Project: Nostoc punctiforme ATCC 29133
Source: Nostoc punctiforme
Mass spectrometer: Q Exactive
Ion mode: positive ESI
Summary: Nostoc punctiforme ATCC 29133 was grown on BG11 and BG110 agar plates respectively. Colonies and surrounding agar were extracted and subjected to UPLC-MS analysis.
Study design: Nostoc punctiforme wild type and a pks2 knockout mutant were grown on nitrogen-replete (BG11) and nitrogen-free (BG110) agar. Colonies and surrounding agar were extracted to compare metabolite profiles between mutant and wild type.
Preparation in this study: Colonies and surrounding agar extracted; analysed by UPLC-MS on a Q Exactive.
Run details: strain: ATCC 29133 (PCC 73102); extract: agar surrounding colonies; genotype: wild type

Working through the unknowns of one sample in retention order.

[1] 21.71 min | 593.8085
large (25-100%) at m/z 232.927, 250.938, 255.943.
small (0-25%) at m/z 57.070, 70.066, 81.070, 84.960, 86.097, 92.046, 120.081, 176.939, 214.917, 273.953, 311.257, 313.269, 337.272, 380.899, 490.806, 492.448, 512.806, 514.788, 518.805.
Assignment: Reads as inorganic or metal-containing ion.

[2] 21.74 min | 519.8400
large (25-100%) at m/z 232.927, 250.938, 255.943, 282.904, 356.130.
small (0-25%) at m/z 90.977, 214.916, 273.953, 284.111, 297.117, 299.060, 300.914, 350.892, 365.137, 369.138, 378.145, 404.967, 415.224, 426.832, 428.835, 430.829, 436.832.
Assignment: Reads as inorganic or metal-containing ion. This scan alone may not settle the call.

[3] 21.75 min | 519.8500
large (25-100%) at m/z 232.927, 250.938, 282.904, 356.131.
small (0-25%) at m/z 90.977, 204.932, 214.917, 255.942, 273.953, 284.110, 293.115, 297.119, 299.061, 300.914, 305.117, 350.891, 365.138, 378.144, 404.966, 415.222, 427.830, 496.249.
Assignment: Reads as inorganic or metal-containing ion.
